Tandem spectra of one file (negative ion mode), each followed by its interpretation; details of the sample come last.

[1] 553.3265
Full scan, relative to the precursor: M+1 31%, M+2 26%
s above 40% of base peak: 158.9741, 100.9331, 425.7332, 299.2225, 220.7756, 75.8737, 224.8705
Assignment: Ion formula probably C31H50ClO6-. Another ion of the same compound would help confirm this. Much of the strong signal is not assigned to this ion. RT 2.2 min. Collision energy 35.

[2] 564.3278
s above 40% of base peak: 504.3093 [C25H47NO7P- (loss of C2H4O2)], 279.2310 [C18H31O2-]
m 10-40%: 412.6769, 123.1453
Assignment: C27H51NO9P-; most likely C26H50NO7P as [M+HCOO]-. No structure assigned. Likely class: Glycerophospholipids. A better scan would help confirm this. RT 2.2 min. Collision energy 35.

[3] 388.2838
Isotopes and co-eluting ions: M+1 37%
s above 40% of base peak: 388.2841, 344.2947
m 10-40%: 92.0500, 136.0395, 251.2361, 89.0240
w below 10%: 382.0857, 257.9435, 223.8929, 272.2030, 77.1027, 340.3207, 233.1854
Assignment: Precursor loses CO2 to 344.2947. Ranked ion formulas (unconfirmed): C24H38NO3-, score 0.74. The first would be C24H39NO3 as [M-H]-. If C24H38NO3-: peaks explained: 344.2947 C23H38NO-, 272.2030 C18H26NO-, 251.2361 C17H31O-, 136.0395 C7H6NO2-, 92.0500 C6H6N-, 89.0240 C3H5O3-. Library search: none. RT 2.2 min. Collision energy 35.

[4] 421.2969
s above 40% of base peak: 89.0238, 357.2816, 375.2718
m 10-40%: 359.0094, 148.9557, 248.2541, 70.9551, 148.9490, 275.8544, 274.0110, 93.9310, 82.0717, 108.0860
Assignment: Precursor loses CH2O2 + H2O to 357.2816. No confident formula. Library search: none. The spectrum may be mixed. RT 2.2 min. Collision energy 35.

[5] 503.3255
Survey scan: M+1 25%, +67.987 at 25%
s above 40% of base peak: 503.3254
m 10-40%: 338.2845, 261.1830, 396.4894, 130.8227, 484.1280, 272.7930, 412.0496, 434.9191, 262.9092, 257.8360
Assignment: Ion formula probably C26H47O9-. Another ion of the same compound would help confirm this. Much of the strong signal is not assigned to this ion. RT 2.2 min. Collision energy 35.

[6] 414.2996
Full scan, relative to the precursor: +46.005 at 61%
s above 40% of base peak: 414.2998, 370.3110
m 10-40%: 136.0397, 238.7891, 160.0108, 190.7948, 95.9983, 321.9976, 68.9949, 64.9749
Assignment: Ion formula probably C24H41NNaO3-. Another ion of the same compound would help confirm this. RT 2.3 min. Collision energy 35.

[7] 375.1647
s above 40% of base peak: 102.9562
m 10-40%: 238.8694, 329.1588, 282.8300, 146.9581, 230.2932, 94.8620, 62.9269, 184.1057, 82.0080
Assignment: Ion formula probably C17H27O9-. A better scan would help confirm this. Much of the strong signal is not assigned to this ion. The spectrum may be mixed. RT 2.3 min. Collision energy 35.

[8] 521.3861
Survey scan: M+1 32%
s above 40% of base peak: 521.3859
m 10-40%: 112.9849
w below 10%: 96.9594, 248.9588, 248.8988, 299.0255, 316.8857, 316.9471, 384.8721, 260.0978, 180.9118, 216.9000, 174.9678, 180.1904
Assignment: Ion formula probably C31H53O6-. Another ion of the same compound would help confirm this. RT 2.3 min. Collision energy 35.

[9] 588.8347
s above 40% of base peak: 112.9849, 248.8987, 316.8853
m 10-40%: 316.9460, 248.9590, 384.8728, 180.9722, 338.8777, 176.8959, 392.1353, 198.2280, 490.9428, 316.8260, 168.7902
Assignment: Likely inorganic or metal-containing ion. The spectrum may be mixed. RT 2.3 min. Collision energy 35.

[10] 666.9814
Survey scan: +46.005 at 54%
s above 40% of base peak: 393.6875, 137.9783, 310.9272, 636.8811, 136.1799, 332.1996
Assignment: Likely inorganic or metal-containing ion. RT 2.3 min. Collision energy 35.

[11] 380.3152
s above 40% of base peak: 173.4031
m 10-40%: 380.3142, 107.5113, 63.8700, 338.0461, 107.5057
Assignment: Ion formula probably C23H42NO3-. A better scan would help confirm this. Much of the strong signal is not assigned to this ion. The spectrum may be mixed. RT 2.3 min. Collision energy 35.

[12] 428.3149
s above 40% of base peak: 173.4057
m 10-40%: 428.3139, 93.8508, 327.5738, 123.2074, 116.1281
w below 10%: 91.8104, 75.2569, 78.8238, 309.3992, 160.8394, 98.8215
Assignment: The ion is C27H42NO3-. A better scan would help confirm this. Much of the strong signal is not assigned to this ion. RT 2.3 min. Collision energy 35.

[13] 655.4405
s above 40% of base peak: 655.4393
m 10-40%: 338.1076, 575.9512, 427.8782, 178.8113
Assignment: The ion is C36H63O10-. A better scan would help confirm this. RT 2.3 min. Collision energy 35.

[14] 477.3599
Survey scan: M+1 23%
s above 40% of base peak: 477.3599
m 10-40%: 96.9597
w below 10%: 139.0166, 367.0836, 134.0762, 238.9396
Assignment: Ion formula probably C29H49O5-. Another ion of the same compound would help confirm this. RT 2.3 min. Collision energy 35.

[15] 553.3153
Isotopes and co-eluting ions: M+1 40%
s above 40% of base peak: 449.3044 [C30H41O3-], 493.2943 [C31H41O5- (loss of C2H4O2)]
m 10-40%: 417.2784 [C29H37O2-], 284.9730, 553.3170 [C33H45O7- (precursor)], 158.9745
w below 10%: 280.1545, 249.9567, 201.7840, 113.0601 [C6H9O2-], 449.7529, 428.3489
Assignment: Ion formula probably C33H45O7-. RT 2.3 min. Collision energy 35.

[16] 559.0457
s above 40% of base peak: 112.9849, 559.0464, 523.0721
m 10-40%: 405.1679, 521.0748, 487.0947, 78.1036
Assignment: Ion formula probably C25H28BrCl2O5-. The selected precursor is its M+2 isotope peak. The spectrum may be mixed. RT 2.3 min. Collision energy 35.

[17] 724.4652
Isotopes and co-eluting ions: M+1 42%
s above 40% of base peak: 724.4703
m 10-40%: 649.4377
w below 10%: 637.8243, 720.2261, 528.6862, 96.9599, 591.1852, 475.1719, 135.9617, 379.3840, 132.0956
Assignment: Ranked ion formulas (unconfirmed): C36H72NO9P2-, score 0.26. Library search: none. RT 2.4 min. Collision energy 35.

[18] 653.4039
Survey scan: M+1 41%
s above 40% of base peak: 653.4036 [C39H57O8- (precursor)]
m 10-40%: 257.1535 [C17H21O2-], 277.1796 [C17H25O3-]
w below 10%: 151.0653, 389.0850, 147.8965, 115.9200, 513.0822
Assignment: C39H57O8-; most likely C39H58O8 as [M-H]-. No structure assigned. A better scan would help confirm this. RT 2.4 min. Collision energy 35.
Candidates for C39H58O8 [M-H]-, with the chance of each: CC(C)(C)c1cc(C=CC(=O)OCC(CO)(CO)COC(=O)CCc2cc(C(C)(C)C)c(O)c(C(C)(C)C)c2)cc(C(C)(C)C)c1O (in silico), p=15% | not listed, p=85%

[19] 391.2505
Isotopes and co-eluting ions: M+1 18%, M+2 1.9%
s above 40% of base peak: 283.2628 [C18H35O2-], 391.2504 [C20H39O5S- (precursor)]
m 10-40%: 186.9284, 254.9156
w below 10%: 283.2891, 254.8551, 161.0263, 79.9299
Assignment: C20H39O5S-; most likely C20H40O5S as [M-H]-. No structure assigned. RT 2.4 min. Collision energy 35.
Candidates for C20H40O5S [M-H]-, with the chance of each: 2-octadecanoyloxyethanesulfonic acid, CCCCCCCCCCCCCCCCCC(=O)OCCS(=O)(=O)O, p=31% | not listed, p=69%

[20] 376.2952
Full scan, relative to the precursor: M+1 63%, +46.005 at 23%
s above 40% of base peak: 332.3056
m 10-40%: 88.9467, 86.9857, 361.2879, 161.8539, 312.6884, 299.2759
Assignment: Precursor loses CO2 to 332.3056. No confident formula. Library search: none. RT 2.4 min. Collision energy 35.

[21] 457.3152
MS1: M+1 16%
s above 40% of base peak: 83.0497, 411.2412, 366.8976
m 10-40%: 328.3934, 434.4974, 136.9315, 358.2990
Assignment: The ion is C25H45O7-. A better scan would help confirm this. Much of the strong signal is not assigned to this ion. RT 2.4 min. Collision energy 35.

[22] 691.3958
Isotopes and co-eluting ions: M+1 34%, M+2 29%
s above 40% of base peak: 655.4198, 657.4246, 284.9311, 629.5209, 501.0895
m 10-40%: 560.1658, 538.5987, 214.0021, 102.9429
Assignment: The ion is C39H60ClO8-. Another ion of the same compound would help confirm this. Much of the strong signal is not assigned to this ion. RT 2.4 min. Collision energy 35.

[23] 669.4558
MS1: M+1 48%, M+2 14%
s above 40% of base peak: 669.4559 [C37H65O10- (precursor)]
m 10-40%: 125.0965 [C8H13O-], 187.0966 [C9H15O4-], 601.3728, 255.2316 [C16H31O2-]
w below 10%: 431.2246 [C21H35O9-], 243.1218 [C12H19O5-], 499.3641 [C28H51O7-], 261.1330 [C12H21O6-], 435.3300 [C23H47O7-], 271.1792, 134.1211, 209.9502, 553.1214
Assignment: Ion formula probably C37H65O10-. RT 2.4 min. Collision energy 35.

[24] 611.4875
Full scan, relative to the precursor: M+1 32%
s above 40% of base peak: 611.4858 [C36H67O7- (precursor)]
m 10-40%: 329.2310 [C18H33O5-], 223.0272, 299.2582 [C18H35O3-], 251.7170
Assignment: C36H67O7-; most likely C36H68O7 as [M-H]-. No structure assigned. A better scan would help confirm this. RT 2.4 min. Collision energy 35.

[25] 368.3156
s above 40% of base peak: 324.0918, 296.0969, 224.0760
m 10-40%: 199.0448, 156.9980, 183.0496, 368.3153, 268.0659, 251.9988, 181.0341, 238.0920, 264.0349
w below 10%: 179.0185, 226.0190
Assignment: Ion formula probably C22H42NO3-. A better scan would help confirm this. Much of the strong signal is not assigned to this ion. RT 2.4 min. Collision energy 35.

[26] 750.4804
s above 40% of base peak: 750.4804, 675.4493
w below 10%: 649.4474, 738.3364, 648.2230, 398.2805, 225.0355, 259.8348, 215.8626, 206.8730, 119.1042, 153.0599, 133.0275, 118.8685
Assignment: Precursor loses C2H5NO2 to 675.4493. Ranked ion formulas (unconfirmed): C38H72NO11S-, score 0.15. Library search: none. The spectrum may be mixed. RT 2.4 min. Collision energy 35.

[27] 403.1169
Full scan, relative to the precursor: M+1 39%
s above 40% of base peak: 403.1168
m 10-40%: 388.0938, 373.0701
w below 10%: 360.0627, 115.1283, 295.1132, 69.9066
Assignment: Ranked ion formulas (unconfirmed): C24H19O6-, score 0.31. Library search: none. RT 2.4 min. Collision energy 35.

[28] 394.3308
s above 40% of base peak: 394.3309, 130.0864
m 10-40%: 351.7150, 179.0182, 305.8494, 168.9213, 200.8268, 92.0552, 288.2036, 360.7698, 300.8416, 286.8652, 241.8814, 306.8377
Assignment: The ion is C24H44NO3-. A better scan would help confirm this. Much of the strong signal is not assigned to this ion. The spectrum may be mixed. RT 2.4 min. Collision energy 35.

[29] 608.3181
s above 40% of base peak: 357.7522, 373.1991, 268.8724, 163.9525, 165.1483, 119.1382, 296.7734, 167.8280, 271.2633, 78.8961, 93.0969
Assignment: The ion is C26H52NNaO11P-. Another ion of the same compound would help confirm this. Much of the strong signal is not assigned to this ion. RT 2.4 min. Collision energy 35.

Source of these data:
Source: Homo sapiens
MS platform: Obitrap ID-X Tribrid
Decomposition stage: Skeletonised
Method: HILIC, negative ESI, metabolomics
Clinical group: deceased body donor
Material: tibial bone
Time: 834 days post-mortem
Data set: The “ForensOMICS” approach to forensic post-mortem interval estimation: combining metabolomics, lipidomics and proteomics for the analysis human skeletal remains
